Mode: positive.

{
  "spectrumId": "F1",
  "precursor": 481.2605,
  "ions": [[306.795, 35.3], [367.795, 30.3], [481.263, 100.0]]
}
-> Ion formula probably C20H42NaO11+. Another ion of the same compound would help confirm this. It comes off at 180 s.

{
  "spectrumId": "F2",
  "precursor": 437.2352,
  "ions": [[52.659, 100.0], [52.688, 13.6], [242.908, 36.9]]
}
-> Ion formula C18H38NaO10+; adduct and structure open. Another ion of the same compound would help confirm this. Some main peaks are unassigned, so the spectrum may be mixed. It comes off at 189 s.

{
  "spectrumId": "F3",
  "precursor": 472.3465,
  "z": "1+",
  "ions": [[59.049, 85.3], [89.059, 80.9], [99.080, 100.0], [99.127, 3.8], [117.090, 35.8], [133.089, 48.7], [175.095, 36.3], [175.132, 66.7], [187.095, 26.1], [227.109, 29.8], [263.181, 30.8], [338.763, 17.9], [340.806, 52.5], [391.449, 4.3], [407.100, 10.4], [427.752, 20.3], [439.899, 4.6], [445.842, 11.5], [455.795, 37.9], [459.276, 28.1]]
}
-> By mass alone: 89.059 C4H9O2+, 59.049 C3H7O+. Commonly read as 89.059 (polyethylene glycol unit), though other structures fit. No confident formula. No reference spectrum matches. It comes off at 220 s.

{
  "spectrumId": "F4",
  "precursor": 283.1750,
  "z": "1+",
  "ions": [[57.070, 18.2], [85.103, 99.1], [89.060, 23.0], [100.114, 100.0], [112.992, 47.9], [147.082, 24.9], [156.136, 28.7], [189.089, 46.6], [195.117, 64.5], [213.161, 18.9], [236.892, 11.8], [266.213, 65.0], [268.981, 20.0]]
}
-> By mass alone: 89.060 C4H9O2+, 57.070 C4H9+. Commonly read as 89.060 (polyethylene glycol unit), though other structures fit. No confident formula. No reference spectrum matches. It comes off at 240 s.

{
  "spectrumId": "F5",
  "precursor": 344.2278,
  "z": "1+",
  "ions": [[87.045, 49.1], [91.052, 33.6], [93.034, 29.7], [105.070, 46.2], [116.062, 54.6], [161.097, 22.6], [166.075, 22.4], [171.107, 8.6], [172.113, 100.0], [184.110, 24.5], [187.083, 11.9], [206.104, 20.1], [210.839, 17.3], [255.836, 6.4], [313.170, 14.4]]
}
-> By mass alone: 105.070 C8H9+, 93.034 C6H5O+. No confident formula. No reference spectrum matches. It comes off at 243 s.

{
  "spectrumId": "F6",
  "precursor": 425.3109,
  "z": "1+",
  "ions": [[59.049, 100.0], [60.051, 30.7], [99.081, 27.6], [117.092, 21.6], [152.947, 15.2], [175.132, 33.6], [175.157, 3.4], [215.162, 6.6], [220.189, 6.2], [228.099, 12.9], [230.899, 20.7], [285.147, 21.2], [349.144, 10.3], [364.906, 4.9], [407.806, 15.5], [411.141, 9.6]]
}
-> [M+H]+ of C21H44O8, probably PPG (7), CC(O)COC(C)COC(C)COC(C)COC(C)COC(C)COC(C)CO. Likely class: Organooxygen compounds. It comes off at 256 s.
Annotated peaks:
  59.049 C3H7O+
  99.081 C6H11O+
  117.092 C6H13O2+
  175.132 C9H19O3+
Chance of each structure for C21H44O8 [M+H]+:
  86% PPG (7), CC(O)COC(C)COC(C)COC(C)COC(C)COC(C)COC(C)CO
  6% CC(O)COCC(C)OCC(C)OCC(C)OCC(C)OCC(C)OCC(C)O
  8% something else

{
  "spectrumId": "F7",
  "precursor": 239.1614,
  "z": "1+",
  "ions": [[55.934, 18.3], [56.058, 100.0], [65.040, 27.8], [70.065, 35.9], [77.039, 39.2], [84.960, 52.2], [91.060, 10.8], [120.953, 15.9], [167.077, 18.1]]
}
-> No confident formula. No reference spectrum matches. It comes off at 263 s.

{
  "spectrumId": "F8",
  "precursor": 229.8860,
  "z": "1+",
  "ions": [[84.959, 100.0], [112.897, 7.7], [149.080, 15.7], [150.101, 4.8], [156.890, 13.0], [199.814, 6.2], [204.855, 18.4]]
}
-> Reads as inorganic or metal-containing ion. It comes off at 266 s.

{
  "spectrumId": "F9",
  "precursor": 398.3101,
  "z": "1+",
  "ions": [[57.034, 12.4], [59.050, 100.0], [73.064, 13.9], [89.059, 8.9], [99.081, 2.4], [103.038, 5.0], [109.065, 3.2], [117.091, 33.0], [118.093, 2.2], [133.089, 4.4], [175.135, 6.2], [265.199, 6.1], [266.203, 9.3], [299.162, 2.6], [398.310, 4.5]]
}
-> Tentatively COC(C)COC(C)COC(C)COC(C)COC(C)COC(C)CO or a related isomer (C19H40O7, [M+NH4]+). Likely class: Organooxygen compounds. It comes off at 278 s.
Annotated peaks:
  57.034 C3H5O+
  59.050 C3H7O+
  73.064 C4H9O+
  89.059 C4H9O2+
  103.038 C4H7O3+
  117.091 C6H13O2+
  265.199 C13H29O5+ loss of C6H15NO2
  398.310 C19H44NO7+ (precursor)
Chance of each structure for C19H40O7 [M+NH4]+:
  6% COC(C)COC(C)COC(C)COC(C)COC(C)COC(C)CO
  4% COCC(C)OCC(C)OCC(C)OCC(C)OCC(C)OCC(C)O
  90% something else

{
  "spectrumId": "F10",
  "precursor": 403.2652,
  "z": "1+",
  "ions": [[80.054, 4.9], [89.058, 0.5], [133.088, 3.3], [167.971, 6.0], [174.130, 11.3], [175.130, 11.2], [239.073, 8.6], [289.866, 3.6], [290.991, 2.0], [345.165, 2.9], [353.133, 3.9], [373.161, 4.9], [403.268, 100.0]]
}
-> Ion formula C19H40NaO7+; adduct and structure open. Another ion of the same compound would help confirm this. It comes off at 278 s.

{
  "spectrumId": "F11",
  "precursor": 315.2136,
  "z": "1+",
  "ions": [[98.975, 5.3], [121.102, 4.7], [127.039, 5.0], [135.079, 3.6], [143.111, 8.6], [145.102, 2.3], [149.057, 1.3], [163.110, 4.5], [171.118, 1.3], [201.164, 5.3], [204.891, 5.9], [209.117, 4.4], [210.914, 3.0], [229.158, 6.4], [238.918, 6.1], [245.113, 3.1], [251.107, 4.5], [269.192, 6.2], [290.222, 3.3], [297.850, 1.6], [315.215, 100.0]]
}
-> By mass alone: 121.102 C9H13+. No confident formula. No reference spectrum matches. It comes off at 285 s.

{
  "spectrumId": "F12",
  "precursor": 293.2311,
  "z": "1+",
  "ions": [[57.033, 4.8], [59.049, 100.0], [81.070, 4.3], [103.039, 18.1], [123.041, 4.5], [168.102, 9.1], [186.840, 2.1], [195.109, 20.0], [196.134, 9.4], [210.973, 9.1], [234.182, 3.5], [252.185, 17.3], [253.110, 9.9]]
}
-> By mass alone: 59.049 C3H7O+. Candidate ion formulas, none certain: C15H33O5+, score 0.20. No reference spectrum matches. It comes off at 285 s.

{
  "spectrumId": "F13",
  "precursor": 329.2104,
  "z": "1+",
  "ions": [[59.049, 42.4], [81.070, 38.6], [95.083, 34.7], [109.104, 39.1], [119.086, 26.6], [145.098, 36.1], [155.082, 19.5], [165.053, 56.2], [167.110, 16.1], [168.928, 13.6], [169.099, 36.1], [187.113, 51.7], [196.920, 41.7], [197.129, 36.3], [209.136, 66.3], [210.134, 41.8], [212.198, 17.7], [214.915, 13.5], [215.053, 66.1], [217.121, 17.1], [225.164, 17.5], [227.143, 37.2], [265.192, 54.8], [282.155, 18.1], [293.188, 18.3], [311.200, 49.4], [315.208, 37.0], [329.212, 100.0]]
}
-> Ion formula C21H29O3+; adduct and structure open. Some main peaks are unassigned, so the spectrum may be mixed. It comes off at 293 s.

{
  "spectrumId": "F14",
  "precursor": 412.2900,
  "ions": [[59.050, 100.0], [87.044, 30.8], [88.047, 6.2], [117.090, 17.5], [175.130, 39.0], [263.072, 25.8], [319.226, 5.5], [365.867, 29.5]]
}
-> By mass alone: 87.044 C4H7O2+, 59.050 C3H7O+. No confident formula. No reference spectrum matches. It comes off at 298 s.

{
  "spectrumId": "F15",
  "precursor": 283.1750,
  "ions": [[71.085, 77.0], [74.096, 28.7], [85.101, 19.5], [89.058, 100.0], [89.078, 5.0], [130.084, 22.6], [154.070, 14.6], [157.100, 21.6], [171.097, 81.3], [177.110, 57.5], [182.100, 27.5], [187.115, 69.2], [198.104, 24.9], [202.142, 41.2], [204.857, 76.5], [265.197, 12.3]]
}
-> Ion formula probably C12H27O7+. Some main peaks are unassigned, so the spectrum may be mixed. It comes off at 305 s.

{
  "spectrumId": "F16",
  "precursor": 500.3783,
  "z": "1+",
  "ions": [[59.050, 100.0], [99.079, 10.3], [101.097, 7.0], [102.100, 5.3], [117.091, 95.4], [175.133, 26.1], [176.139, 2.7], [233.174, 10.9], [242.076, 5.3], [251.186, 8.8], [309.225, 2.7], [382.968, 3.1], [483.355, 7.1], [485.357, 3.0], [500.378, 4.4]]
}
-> [M+NH4]+ of C24H50O9, probably PPG (8), CC(O)COC(C)COC(C)COC(C)COC(C)COC(C)COC(C)COC(C)CO. Likely class: Organooxygen compounds. It comes off at 307 s.
Annotated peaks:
  59.050 C3H7O+
  101.097 C6H13O+
  117.091 C6H13O2+
  175.133 C9H19O3+
  233.174 C12H25O4+
  251.186 C12H27O5+
  483.355 C24H51O9+ loss of NH3
  500.378 C24H54NO9+ (precursor)
Chance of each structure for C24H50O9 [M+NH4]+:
  71% PPG (8), CC(O)COC(C)COC(C)COC(C)COC(C)COC(C)COC(C)COC(C)CO
  6% CC(O)COC(C)COC(C)COC(C)COCC(C)OCC(C)OCC(C)OCC(C)O
  23% something else

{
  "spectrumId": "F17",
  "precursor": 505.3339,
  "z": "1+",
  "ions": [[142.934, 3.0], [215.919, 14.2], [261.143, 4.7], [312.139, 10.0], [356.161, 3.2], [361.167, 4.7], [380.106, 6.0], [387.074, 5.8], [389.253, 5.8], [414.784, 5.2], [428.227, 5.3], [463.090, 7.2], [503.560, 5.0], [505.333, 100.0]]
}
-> Ion formula C24H50NaO9+; adduct and structure open. Another ion of the same compound would help confirm this. It comes off at 311 s.

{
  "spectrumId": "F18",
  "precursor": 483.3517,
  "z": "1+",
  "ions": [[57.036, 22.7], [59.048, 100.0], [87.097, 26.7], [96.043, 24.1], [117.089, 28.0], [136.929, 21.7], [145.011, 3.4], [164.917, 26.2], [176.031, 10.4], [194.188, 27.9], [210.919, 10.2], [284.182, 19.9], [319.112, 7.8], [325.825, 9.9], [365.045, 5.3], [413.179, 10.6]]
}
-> [M+H]+ of C24H50O9, probably PPG (8), CC(O)COC(C)COC(C)COC(C)COC(C)COC(C)COC(C)COC(C)CO. Some main peaks are unassigned, so the spectrum may be mixed. It comes off at 312 s.

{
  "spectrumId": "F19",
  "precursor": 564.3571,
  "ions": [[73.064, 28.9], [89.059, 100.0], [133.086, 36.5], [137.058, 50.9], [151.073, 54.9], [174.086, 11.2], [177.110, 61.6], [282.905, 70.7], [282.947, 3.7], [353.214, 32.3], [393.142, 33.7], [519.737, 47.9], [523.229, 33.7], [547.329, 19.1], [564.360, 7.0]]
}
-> [M+NH4]+ of C24H50O13, probably dodecaethylene glycol, OCCOCCOCCOCCOCCOCCOCCOCCOCCOCCOCCOCCO. Some main peaks are unassigned, so the spectrum may be mixed. It comes off at 315 s.

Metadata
Instrument: 6545 Q-TOF LC/MS
Run type: blank
Title: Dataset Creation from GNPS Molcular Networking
Keywords: fungi, peptaibols, peptaibiotics, tolypocladamide
